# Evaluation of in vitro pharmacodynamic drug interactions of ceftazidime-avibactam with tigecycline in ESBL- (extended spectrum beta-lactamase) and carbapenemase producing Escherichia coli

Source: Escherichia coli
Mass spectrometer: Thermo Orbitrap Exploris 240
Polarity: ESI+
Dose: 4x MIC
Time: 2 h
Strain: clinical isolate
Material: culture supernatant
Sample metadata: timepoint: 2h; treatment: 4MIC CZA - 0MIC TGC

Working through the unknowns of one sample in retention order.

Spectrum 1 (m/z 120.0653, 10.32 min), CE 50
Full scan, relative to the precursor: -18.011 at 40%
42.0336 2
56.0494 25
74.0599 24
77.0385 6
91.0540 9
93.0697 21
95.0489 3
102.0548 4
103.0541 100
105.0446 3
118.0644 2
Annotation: Neutral losses: CH2O2 to 74.0599, CH2O2 + H2O to 56.0494. Ion formula C4H10NO3+; adduct and structure open.

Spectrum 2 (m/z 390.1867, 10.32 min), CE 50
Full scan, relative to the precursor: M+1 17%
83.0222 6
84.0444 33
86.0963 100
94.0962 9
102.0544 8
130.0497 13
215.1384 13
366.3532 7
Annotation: Likely formula C16H27N3O8 ([M+H]+, ion C16H28N3O8+). Estimated probability 0.97.
Candidates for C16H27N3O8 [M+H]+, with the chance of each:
  Leu-Glu-Glu, CC(C)CC(N)C(=O)NC(CCC(=O)O)C(=O)NC(CCC(=O)O)C(=O)O (0.17)
  Ile-Glu-Glu, CCC(C)C(N)C(=O)NC(CCC(=O)O)C(=O)NC(CCC(=O)O)C(=O)O (0.08)
  none of these (0.75)

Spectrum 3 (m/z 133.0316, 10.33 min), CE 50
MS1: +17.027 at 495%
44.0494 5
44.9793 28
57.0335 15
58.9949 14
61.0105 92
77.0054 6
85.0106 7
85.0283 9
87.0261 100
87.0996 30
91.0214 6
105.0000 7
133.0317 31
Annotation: Neutral losses: CH2O2 to 87.0261. Likely formula C5H8O2S ([M+H]+, ion C5H9O2S+). Estimated probability 0.73.
Candidates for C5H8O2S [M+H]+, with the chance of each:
  3-methylsulfanyloxolan-2-one, CSC1CCOC1=O (0.19)
  none of these (0.81)

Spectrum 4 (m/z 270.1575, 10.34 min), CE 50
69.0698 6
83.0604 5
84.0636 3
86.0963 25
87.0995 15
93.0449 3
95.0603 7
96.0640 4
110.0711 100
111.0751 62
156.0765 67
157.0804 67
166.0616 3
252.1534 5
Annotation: Low-mass fragments fit 156.0765 C6H10N3O2+, 110.0711 C5H8N3+, 95.0603 C5H7N2+, 86.0963 C5H12N+, 69.0698 C5H9+. Commonly read as 110.0711 (histidine immonium), 86.0963 (leucine or isoleucine immonium), though other structures fit. The spectrum may be mixed.

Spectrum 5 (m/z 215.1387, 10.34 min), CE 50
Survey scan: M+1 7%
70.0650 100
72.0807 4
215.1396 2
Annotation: [M+H]+ of C10H18N2O3; probably H-Pro-Val-OH, CC(C)C(NC(=O)C1CCCN1)C(=O)O or a near isomer. Likely class: Carboxylic acids and derivatives. Estimated probability 0.78.
Candidates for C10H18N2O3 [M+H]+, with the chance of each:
  H-Pro-Val-OH, CC(C)C(NC(=O)C1CCCN1)C(=O)O (0.78)
  none of these (0.22)

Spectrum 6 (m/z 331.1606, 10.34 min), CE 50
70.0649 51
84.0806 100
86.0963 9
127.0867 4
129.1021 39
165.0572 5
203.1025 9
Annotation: Fragments: 129.1021 C6H13N2O+, 84.0806 C5H10N+, 70.0649 C4H8N+. Likely formula C13H22N4O6 ([M+H]+, ion C13H23N4O6+). Likely class: Polypeptides. Estimated probability 0.87. The spectrum may be mixed.

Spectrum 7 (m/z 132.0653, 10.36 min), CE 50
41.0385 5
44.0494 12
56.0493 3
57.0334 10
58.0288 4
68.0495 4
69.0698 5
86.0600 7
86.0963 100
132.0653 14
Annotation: Fragments: 86.0600 C4H8NO+, 57.0334 C3H5O+, 44.0494 C2H6N+, 41.0385 C3H5+. Ion formula C5H10NO3+; adduct and structure open. Some main peaks are unassigned, so the spectrum may be mixed. The spectrum may be mixed.

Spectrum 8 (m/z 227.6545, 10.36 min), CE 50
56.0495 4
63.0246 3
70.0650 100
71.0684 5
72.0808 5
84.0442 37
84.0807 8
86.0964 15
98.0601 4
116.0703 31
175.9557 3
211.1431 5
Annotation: No annotation.

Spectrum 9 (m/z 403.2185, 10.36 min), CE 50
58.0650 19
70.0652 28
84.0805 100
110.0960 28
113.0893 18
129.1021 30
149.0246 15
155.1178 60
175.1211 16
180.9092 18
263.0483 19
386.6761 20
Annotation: Likely formula C17H30N4O7 ([M+H]+, ion C17H31N4O7+). This scan alone may not settle the call. Estimated probability 0.72.

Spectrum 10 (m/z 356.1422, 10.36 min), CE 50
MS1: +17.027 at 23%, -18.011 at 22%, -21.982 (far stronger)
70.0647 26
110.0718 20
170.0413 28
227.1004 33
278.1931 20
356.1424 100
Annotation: Neutral losses: C5H7NO3 to 227.1004. Ion formula C13H23N3NaO7+; adduct and structure open. This scan alone may not settle the call. Estimated probability 0.95.
Candidates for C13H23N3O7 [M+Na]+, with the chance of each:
  Ser-Val-Glu, CC(C)C(NC(=O)C(N)CO)C(=O)NC(CCC(=O)O)C(=O)O (0.14)
  CNCCCCC(NC(=O)NC(CCC(=O)O)C(=O)O)C(=O)O (0.04)
  none of these (0.82)

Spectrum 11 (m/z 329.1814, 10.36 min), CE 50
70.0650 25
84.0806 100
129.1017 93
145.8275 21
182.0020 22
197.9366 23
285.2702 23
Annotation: Best ion formula, uncertain: C14H25N4O5+. Estimated probability 0.68.

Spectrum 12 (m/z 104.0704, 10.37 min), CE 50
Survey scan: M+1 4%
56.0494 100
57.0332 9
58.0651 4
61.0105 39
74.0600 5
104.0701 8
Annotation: Likely formula C4H9NO2 ([M+H]+, ion C4H10NO2+). Estimated probability 0.86.
Candidates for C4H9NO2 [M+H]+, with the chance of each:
  (3-aminooxetan-3-yl)methanol, NC1(CO)COC1 (0.11)
  none of these (0.89)

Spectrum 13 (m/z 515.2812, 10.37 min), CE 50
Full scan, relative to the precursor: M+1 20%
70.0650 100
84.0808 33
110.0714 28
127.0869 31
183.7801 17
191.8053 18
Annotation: Low-mass fragments fit 127.0869 C6H11N2O+, 110.0714 C5H8N3+, 84.0808 C5H10N+, 70.0650 C4H8N+. Commonly read as 110.0714 (histidine immonium), 84.0808 (lysine or pipecolate immonium), 70.0650 (proline immonium), though other structures fit.

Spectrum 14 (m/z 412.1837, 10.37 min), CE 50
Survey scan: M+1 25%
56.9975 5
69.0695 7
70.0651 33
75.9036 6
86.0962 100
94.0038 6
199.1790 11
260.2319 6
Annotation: Main product ions: 94.0038 C3N3O+, 86.0962 C5H12N+, 70.0651 C4H8N+, 69.0695 C5H9+. Best ion formula, uncertain: C15H31N3O8P+. Estimated probability 0.68.

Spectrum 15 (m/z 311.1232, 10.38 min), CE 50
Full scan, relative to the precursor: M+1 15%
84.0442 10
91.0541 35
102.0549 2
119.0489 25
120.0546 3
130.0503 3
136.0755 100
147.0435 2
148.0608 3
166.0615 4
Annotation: [M+H]+ of C14H18N2O6; probably tyrosylglutamic acid, NC(Cc1ccc(O)cc1)C(=O)NC(CCC(=O)O)C(=O)O or a near isomer. Likely class: Carboxylic acids and derivatives. Estimated probability 0.77.
Candidates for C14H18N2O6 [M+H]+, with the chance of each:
  tyrosylglutamic acid, NC(Cc1ccc(O)cc1)C(=O)NC(CCC(=O)O)C(=O)O (0.77)
  none of these (0.23)
